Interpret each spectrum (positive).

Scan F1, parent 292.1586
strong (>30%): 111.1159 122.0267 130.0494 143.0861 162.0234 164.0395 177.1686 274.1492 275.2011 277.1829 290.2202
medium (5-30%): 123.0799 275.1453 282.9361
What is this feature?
Losses from the precursor: H2O to 274.1492. Small ions: 143.0861 C11H11+, 111.1159 C8H15+. Formula: undetermined. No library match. RT 4.1 min.

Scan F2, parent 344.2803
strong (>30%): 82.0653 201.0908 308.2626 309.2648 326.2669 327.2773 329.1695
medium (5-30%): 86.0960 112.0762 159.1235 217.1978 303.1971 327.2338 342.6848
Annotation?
Composition C19H38NO4+; not identified further. RT 4.1 min.

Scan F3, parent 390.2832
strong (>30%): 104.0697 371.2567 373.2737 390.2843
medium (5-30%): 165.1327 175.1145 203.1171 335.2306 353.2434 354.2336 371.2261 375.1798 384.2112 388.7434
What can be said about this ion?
Small ions: 104.0697 C4H10NO2+. Formula: undetermined. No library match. RT 4.1 min.

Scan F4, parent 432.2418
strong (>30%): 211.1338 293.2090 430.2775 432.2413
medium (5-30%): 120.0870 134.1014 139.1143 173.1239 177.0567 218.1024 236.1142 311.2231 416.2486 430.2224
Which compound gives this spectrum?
Formula: undetermined. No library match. RT 4.1 min.

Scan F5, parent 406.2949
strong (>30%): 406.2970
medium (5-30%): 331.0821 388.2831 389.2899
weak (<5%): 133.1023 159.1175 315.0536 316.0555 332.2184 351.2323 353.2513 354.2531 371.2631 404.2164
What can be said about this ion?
Tentative composition C24H40NO4+. RT 4.1 min.

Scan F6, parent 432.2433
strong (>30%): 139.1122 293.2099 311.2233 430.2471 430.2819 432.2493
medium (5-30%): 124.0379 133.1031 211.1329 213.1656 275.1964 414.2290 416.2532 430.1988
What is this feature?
Formula: undetermined. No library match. RT 4.2 min.

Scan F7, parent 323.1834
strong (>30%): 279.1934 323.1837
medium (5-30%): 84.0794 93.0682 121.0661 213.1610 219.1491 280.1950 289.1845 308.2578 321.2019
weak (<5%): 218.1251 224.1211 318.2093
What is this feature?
Losses from the precursor: CO2 to 279.1934. Small ions: 121.0661 C8H9O+. Formula: undetermined. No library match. RT 4.2 min.

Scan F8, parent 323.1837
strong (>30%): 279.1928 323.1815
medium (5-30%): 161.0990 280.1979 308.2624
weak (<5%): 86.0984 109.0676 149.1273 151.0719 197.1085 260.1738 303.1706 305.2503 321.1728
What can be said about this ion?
Losses from the precursor: CO2 to 279.1928. Formula: undetermined. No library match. RT 4.2 min.

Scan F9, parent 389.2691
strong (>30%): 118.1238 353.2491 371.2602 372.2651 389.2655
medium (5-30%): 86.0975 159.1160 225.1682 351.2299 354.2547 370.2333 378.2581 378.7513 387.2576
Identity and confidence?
Losses from the precursor: H2O to 371.2602, 2 H2O to 353.2491. Small ions: 118.1238 C6H16NO+, 86.0975 C5H12N+. Formula: undetermined. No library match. RT 4.2 min.

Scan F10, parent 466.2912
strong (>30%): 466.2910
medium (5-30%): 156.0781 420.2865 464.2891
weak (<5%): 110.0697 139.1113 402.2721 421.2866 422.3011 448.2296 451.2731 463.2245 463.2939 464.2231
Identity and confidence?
Losses from the precursor: CO2 to 422.3011, CH2O2 to 420.2865. Formula: undetermined. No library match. RT 4.2 min.

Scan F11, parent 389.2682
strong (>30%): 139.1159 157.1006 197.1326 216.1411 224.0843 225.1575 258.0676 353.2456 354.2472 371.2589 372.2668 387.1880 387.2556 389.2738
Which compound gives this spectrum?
Losses from the precursor: H2O to 371.2589, 2 H2O to 353.2456. Formula: undetermined. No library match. RT 4.2 min.

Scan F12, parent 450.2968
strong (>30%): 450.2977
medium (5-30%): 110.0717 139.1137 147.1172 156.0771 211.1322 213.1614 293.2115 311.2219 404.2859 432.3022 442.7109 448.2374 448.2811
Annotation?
Tentative composition C24H40N3O5+. RT 4.2 min.

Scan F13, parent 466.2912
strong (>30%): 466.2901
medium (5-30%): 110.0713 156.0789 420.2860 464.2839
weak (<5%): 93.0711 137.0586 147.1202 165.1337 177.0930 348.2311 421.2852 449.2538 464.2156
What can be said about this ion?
Losses from the precursor: CH2O2 to 420.2860. Small ions: 93.0711 C7H9+. Formula: undetermined. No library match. RT 4.2 min.

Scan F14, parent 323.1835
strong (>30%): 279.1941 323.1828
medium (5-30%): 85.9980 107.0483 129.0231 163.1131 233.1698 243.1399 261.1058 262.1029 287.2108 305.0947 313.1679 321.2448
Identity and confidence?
Losses from the precursor: CO2 to 279.1941. Formula: undetermined. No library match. RT 4.2 min.

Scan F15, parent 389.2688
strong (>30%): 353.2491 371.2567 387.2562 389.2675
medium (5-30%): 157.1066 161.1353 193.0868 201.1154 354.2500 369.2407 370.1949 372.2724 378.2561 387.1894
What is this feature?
Losses from the precursor: H2O to 371.2567, 2 H2O to 353.2491. Formula: undetermined. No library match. RT 4.2 min.

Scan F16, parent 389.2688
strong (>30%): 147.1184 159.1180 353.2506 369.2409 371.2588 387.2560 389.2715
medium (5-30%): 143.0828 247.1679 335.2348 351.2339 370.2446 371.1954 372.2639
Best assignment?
Composition C24H37O4+; not identified further. RT 4.2 min.

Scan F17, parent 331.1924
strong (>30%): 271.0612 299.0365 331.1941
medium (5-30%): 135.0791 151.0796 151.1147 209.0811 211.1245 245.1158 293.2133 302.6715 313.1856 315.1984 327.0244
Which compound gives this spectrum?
Formula: undetermined. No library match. RT 4.3 min.

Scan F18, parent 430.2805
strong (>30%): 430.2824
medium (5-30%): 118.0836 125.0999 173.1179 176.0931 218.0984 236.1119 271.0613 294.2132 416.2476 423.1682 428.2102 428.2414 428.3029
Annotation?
Formula: undetermined. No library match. RT 4.3 min.

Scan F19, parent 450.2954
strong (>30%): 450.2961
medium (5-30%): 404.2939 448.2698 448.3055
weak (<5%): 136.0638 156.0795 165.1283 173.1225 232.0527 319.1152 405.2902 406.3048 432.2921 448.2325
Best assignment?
Tentative composition C24H40N3O5+. A better scan would help confirm this. RT 4.3 min.

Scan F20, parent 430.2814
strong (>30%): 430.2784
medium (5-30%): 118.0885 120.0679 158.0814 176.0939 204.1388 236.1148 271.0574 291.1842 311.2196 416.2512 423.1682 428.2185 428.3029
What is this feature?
Formula: undetermined. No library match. RT 4.3 min.

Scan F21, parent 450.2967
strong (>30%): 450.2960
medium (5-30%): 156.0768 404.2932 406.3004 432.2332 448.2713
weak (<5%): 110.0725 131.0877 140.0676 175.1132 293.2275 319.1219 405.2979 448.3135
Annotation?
Tentative composition C24H40N3O5+. RT 4.3 min.

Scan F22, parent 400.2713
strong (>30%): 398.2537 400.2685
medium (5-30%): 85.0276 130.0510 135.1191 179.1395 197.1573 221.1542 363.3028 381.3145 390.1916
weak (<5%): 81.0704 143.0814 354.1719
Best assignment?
Tentative composition C21H38NO6+. A better scan would help confirm this. RT 4.3 min.

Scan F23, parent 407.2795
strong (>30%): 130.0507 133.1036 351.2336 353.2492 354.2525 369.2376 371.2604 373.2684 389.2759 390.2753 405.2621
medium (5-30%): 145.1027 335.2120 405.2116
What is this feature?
Losses from the precursor: 2 H2O to 371.2604, 3 H2O to 353.2492. Small ions: 130.0507 C5H8NO3+. Formula: undetermined. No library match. RT 4.3 min.

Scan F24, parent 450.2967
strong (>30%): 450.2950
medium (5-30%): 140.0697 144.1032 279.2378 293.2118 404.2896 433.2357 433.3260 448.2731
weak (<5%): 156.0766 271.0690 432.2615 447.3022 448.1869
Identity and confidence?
Tentative composition C24H40N3O5+. A better scan would help confirm this. Estimated probability 0.61. RT 4.3 min.
Peaks:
  m/z 140.0697 C7H10NO2+
  m/z 144.1032 C7H14NO2+
  m/z 156.0766 C6H10N3O2+
  m/z 293.2118 C18H29O3+ loss of C6H11N3O2
  m/z 404.2896 C23H38N3O3+ loss of CH2O2
  m/z 432.2615 C24H36N2O5+•
  m/z 450.2950 C24H40N3O5+ (precursor)

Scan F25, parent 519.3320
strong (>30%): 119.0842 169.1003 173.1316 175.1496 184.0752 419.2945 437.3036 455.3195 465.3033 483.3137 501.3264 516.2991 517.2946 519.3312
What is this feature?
Losses from the precursor: 2 H2O to 483.3137, 3 H2O to 465.3033. Formula: undetermined. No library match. RT 4.3 min.

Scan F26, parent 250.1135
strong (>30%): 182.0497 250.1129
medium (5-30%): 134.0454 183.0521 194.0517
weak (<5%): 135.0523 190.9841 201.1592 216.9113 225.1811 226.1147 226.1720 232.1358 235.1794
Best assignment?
Tentatively N-(3-methylbut-2-enyl)-2-methylsulfanyl-7H-purin-6-amine, CSc1nc(NCC=C(C)C)c2[nH]cnc2n1 (C11H15N5S, [M+H]+). A better scan would help confirm this. Estimated probability 0.54. RT 4.4 min.
Peaks:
  m/z 134.0454 C5H4N5+ loss of C6H12S
  m/z 182.0497 C6H8N5S+ loss of C5H8
  m/z 250.1129 C11H16N5S+ (precursor)
Ranked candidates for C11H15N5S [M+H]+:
  N-(3-methylbut-2-enyl)-2-methylsulfanyl-7H-purin-6-amine, CSc1nc(NCC=C(C)C)c2[nH]cnc2n1: 0.54
  not listed: 0.46

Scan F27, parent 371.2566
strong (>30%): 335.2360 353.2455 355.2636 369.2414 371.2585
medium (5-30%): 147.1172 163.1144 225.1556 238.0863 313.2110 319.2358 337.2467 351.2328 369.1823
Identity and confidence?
Tentative composition C24H35O3+. RT 4.4 min.

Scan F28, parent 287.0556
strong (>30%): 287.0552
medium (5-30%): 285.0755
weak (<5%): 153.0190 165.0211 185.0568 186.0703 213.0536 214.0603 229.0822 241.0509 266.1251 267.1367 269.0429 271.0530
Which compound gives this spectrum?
Composition C15H11O6+; not identified further. RT 4.4 min.

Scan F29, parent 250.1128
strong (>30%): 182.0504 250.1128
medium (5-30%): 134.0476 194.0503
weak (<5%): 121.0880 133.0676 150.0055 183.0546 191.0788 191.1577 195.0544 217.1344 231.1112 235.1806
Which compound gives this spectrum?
Tentatively N-(3-methylbut-2-enyl)-2-methylsulfanyl-7H-purin-6-amine, CSc1nc(NCC=C(C)C)c2[nH]cnc2n1 (C11H15N5S, [M+H]+). A better scan would help confirm this. Estimated probability 0.54. RT 4.4 min.
Peaks:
  m/z 182.0504 C6H8N5S+ loss of C5H8
  m/z 194.0503 C7H8N5S+ loss of C4H8
  m/z 250.1128 C11H16N5S+ (precursor)
Ranked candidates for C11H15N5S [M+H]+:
  N-(3-methylbut-2-enyl)-2-methylsulfanyl-7H-purin-6-amine, CSc1nc(NCC=C(C)C)c2[nH]cnc2n1: 0.54
  not listed: 0.46

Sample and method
Organism: Mus musculus
MS platform: maXis
Preparation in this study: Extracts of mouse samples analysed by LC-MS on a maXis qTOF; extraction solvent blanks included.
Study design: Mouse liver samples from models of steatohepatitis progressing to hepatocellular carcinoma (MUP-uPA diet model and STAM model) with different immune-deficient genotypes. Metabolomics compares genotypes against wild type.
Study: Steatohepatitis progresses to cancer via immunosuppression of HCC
